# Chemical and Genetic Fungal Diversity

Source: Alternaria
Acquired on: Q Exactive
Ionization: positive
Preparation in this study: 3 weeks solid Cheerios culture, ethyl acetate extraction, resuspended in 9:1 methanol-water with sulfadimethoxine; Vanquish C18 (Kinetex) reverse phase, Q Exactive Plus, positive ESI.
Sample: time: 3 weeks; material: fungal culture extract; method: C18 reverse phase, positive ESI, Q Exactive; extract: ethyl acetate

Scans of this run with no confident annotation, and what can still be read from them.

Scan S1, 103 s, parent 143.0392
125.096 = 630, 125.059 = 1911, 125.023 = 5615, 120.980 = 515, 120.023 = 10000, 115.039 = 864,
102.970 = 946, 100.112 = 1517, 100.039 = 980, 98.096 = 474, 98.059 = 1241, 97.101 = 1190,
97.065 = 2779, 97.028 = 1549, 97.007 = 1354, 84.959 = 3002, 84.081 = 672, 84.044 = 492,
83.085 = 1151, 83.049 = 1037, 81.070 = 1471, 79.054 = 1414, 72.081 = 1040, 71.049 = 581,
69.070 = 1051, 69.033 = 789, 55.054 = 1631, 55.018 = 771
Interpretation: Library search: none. Formula: undetermined. Low-mass fragments fit 98.059 C5H8NO+, 97.065 C6H9O+, 83.049 C5H7O+, 81.070 C6H9+, 79.054 C6H7+, 71.049 C4H7O+, 69.070 C5H9+, 69.033 C4H5O+.

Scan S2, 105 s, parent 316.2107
316.211 = 4065 C16H30NO5+ precursor, 216.122 = 490 C10H18NO4+ (C6H12O lost), 128.107 = 405 C7H14NO+ (C9H16O4 lost), 123.116 = 2397 C9H15+ (C7H15NO5 lost), 115.039 = 435 C5H7O3+, 102.091 = 10000 C5H12NO+,
81.070 = 605 C6H9+, 62.060 = 580 C2H8NO+
Interpretation: Ion C16H30NO5+, likely [M+H]+ of C16H29NO5; structure open. Class: Fatty Acyls.
Structure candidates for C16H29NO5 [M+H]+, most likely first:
- COC(=O)CCC(=O)OCCN1C(C)(C)CC(O)CC1(C)C 0.11
- CC1(C)CC(OC(=O)CCCC(=O)O)CC(C)(C)N1CCO (in silico) 0.03
- COC(=O)CCC(=O)OC1CC(C)(C)N(CCO)C(C)(C)C1 (in silico) 0.03
- other 0.83

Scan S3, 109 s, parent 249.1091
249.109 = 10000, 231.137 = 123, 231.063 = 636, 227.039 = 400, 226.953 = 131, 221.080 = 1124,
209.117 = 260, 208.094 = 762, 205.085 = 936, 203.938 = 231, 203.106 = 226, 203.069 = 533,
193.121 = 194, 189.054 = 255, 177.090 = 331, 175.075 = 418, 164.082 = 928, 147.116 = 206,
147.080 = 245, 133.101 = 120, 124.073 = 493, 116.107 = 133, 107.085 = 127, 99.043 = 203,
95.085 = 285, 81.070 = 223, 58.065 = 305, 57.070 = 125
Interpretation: Ion formula C12H18NaO4+; adduct and structure open. Another ion of the same compound would help confirm this.

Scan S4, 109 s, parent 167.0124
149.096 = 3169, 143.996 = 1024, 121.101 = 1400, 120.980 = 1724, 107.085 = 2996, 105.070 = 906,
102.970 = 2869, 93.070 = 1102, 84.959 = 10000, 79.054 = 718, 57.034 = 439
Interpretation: Reads as calcium adduct ion (CaC5H7N2O2+). This scan alone may not settle the call.

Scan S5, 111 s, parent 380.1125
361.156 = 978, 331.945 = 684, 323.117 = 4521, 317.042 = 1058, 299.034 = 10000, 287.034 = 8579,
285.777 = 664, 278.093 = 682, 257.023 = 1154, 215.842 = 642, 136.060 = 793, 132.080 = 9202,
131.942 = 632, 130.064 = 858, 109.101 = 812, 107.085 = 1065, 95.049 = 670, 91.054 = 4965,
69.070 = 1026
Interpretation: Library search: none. Tentative formulas, best first: C21H18NO6+ (68% of fragment height); C16H23NNaO6S+ (76% of fragment height). Assuming C21H18NO6+: fragments: 132.080 C9H10N+, 130.064 C9H8N+, 107.085 C8H11+, 95.049 C6H7O+, 91.054 C7H7+, 69.070 C5H9+.

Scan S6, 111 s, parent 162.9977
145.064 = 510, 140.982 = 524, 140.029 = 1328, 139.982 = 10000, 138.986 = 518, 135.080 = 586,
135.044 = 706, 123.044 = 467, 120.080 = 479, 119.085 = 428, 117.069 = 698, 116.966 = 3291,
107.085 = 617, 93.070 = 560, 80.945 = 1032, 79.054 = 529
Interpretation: Reads as inorganic or metal-containing ion. This scan alone may not settle the call.

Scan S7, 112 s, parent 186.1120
167.106 = 1658, 167.070 = 406, 149.096 = 748, 140.079 = 469, 139.111 = 468, 139.075 = 503 C8H11O2+ (CH5NO lost),
126.063 = 416, 125.059 = 643 C7H9O2+ (C2H7NO lost), 123.116 = 1272, 123.080 = 899 C8H11O+ (CH5NO2 lost), 122.104 = 576, 121.101 = 2959,
107.085 = 474 C8H11+ (CH5NO3 lost), 102.091 = 9111 C5H12NO+ (C4H4O2 lost), 102.055 = 8228 C4H8NO2+ (C5H8O lost), 97.065 = 403 C6H9O+ (C3H7NO2 lost), 95.085 = 810 C7H11+ (C2H5NO3 lost), 93.070 = 1086 C7H9+ (C2H7NO3 lost),
85.065 = 1171 C5H9O+ (C4H7NO2 lost), 85.028 = 4968 C4H5O2+ (C5H11NO lost), 84.960 = 475, 81.070 = 3704 C6H9+ (C3H7NO3 lost), 79.054 = 900 C6H7+ (C3H9NO3 lost), 67.054 = 1089 C5H7+ (C4H9NO3 lost),
57.070 = 10000 C4H9+ (C5H7NO3 lost)
Interpretation: Ion C9H16NO3+, likely [M+H]+ of C9H15NO3; structure open.
Structure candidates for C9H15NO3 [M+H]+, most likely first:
- CC(=O)CC(=O)NC(=O)CC(C)C (in silico) 0.07
- 2-methyl-N-(3-oxobutanoyl)butanamide, CCC(C)C(=O)NC(=O)CC(C)=O 0.06
- N-(3-oxobutanoyl)pentanamide, CCCCC(=O)NC(=O)CC(C)=O 0.04
- other 0.83

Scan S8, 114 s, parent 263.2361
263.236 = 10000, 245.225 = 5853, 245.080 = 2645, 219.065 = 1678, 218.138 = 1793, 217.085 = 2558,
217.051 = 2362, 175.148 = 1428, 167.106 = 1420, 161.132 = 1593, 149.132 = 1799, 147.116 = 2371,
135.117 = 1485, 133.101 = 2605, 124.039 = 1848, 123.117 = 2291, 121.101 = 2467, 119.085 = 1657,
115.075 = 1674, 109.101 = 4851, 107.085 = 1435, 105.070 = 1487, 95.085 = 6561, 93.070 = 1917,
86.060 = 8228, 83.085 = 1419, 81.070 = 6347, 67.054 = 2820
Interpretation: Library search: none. Formula: undetermined. Precursor loses H2O to 245.225. Low-mass fragments fit 161.132 C12H17+, 149.132 C11H17+, 147.116 C11H15+, 135.117 C10H15+, 133.101 C10H13+, 123.117 C9H15+, 119.085 C9H11+, 109.101 C8H13+, 107.085 C8H11+, 105.070 C8H9+, 95.085 C7H11+, 93.070 C7H9+, 83.085 C6H11+, 81.070 C6H9+, 67.054 C5H7+.

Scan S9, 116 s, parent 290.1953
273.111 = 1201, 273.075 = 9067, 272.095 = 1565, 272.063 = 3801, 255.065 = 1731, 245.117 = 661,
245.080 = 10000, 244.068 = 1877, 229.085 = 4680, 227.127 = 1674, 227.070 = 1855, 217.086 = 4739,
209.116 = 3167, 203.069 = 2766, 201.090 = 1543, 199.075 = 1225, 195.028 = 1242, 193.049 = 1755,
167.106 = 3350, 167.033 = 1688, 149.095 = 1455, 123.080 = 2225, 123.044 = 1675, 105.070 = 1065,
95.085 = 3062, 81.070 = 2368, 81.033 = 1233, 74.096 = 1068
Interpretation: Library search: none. Formula: undetermined. Low-mass fragments fit 105.070 C8H9+, 95.085 C7H11+, 81.070 C6H9+, 81.033 C5H5O+, 74.096 C4H12N+.

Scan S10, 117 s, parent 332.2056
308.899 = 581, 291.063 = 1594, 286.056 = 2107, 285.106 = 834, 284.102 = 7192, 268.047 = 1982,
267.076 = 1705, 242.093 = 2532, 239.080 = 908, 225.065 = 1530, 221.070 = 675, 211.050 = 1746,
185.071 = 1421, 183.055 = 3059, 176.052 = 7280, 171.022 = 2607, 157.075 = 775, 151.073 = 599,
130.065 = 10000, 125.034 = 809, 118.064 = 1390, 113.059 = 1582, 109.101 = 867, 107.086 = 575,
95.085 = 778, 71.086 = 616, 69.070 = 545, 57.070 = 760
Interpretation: Ion formula probably C16H30NO6+. This scan alone may not settle the call. Much of the strong signal is not assigned to this ion.

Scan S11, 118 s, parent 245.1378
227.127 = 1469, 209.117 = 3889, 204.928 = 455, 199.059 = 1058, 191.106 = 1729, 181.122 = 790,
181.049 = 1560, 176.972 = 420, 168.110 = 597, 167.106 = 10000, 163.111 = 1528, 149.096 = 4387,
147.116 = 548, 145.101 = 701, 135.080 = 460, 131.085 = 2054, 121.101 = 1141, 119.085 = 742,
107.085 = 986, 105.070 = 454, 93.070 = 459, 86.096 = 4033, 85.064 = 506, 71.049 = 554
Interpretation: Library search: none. Formula: undetermined. Precursor loses H2O to 227.127, 2 H2O to 209.117, 3 H2O to 191.106. Low-mass fragments fit 107.085 C8H11+, 86.096 C5H12N+, 85.064 C5H9O+, 71.049 C4H7O+. Commonly read as 86.096 (leucine or isoleucine immonium), though other structures fit.

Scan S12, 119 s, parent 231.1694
213.160 = 1316 C11H21N2O2+ (H2O lost), 213.126 = 972, 213.090 = 2704, 203.084 = 1224, 203.069 = 7614, 185.095 = 1024,
185.062 = 1164, 185.029 = 868, 175.075 = 5648, 174.001 = 1102, 161.096 = 895, 151.073 = 1000,
147.081 = 988, 130.086 = 935 C6H12NO2+ (C5H11NO lost), 121.101 = 1013, 117.070 = 921 C9H9+ (C2H14N2O3 lost), 109.101 = 1283 C8H13+ (C3H10N2O3 lost), 107.085 = 1989 C8H11+ (C3H12N2O3 lost),
102.055 = 1206 C4H8NO2+ (C7H15NO lost), 100.075 = 10000 C5H10NO+ (C6H13NO2 lost), 95.086 = 1036 C7H11+ (C4H12N2O3 lost), 95.049 = 1030 C6H7O+ (C5H16N2O2 lost), 86.096 = 4146 C5H12N+ (C6H11NO3 lost), 86.060 = 2372 C4H8NO+ (C7H15NO2 lost),
76.076 = 2955 C3H10NO+ (C8H13NO2 lost), 58.065 = 1221 C3H8N+ (C8H15NO3 lost), 57.070 = 2387 C4H9+ (C7H14N2O3 lost), 57.034 = 1027 C3H5O+ (C8H18N2O2 lost)
Interpretation: Ion C11H23N2O3+, likely [M+H]+ of C11H22N2O3; structure open. This scan alone may not settle the call.

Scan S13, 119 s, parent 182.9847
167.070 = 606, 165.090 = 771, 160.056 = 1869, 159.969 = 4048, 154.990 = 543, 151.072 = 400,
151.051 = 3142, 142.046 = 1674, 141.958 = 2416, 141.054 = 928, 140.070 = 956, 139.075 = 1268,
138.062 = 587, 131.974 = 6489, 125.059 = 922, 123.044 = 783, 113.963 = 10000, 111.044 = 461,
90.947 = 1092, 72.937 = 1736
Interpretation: Reads as iron adduct ion (FeC5H7N2O2+). This scan alone may not settle the call.

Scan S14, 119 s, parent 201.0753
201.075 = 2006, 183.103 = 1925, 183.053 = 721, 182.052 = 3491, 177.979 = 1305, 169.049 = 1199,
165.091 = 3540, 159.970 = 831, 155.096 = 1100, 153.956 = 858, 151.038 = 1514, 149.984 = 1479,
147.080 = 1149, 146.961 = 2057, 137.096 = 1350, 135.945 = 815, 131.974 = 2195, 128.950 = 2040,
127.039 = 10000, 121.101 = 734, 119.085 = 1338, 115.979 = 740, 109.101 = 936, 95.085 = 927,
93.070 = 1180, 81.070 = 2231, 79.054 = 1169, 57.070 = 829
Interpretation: Ion C9H13O5+, likely [M+H]+ of C9H12O5; structure open.

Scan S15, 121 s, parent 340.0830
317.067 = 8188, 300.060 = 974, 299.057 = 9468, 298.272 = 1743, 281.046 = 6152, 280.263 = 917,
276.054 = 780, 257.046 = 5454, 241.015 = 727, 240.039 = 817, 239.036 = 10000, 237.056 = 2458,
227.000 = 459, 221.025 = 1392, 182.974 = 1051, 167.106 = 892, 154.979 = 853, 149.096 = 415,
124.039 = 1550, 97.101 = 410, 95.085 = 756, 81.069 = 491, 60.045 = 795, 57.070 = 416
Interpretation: Reads as iron adduct ion (FeC14H22NO5+).

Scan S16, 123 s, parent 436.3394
167.034 = 980 C8H7O4+, 149.023 = 10000 C8H5O3+, 71.085 = 2103 C5H11+, 61.966 = 519, 57.070 = 751 C4H9+
Interpretation: Ion C26H46NO4+, likely [M+NH4]+ of C26H42O4; structure open.
Structure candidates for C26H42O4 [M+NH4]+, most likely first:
- Dinonyl phthalate, CCCCCCCCCOC(=O)c1ccccc1C(=O)OCCCCCCCCC 0.11
- Octyl decyl phthalate, CCCCCCCCCCOC(=O)c1ccccc1C(=O)OCCCCCCCC 0.05
- 1-O-heptyl 2-O-undecyl benzene-1,2-dicarboxylate, CCCCCCCCCCCOC(=O)c1ccccc1C(=O)OCCCCCCC 0.04
- bis(2-ethylheptyl) benzene-1,2-dicarboxylate, CCCCCC(CC)COC(=O)c1ccccc1C(=O)OCC(CC)CCCCC 0.03
- other 0.77

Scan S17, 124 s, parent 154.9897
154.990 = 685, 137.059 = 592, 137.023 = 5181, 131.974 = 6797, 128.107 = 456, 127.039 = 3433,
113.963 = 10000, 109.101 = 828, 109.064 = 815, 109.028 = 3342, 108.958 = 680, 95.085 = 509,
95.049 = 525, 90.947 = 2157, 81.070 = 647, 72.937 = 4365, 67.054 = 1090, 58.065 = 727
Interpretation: Reads as iron adduct ion (FeC4H7N2O+).

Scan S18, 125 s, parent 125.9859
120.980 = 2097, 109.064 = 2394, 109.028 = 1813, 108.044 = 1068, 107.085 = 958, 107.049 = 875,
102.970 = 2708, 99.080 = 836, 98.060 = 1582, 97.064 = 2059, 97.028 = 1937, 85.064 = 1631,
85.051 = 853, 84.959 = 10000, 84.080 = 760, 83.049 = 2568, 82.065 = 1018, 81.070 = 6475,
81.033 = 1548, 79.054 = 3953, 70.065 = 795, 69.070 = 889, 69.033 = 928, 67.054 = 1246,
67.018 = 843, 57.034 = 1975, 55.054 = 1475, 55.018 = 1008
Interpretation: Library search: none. Formula: undetermined.

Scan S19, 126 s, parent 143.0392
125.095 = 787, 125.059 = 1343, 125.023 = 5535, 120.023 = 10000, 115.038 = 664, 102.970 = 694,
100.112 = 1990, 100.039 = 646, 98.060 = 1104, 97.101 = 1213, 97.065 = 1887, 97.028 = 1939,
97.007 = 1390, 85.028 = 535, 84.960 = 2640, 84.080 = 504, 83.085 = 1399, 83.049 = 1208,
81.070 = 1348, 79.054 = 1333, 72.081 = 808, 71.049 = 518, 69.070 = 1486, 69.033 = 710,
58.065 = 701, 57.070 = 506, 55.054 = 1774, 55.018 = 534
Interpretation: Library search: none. Formula: undetermined. Low-mass fragments fit 98.060 C5H8NO+, 97.065 C6H9O+, 83.049 C5H7O+, 81.070 C6H9+, 79.054 C6H7+, 71.049 C4H7O+, 69.070 C5H9+, 69.033 C4H5O+.
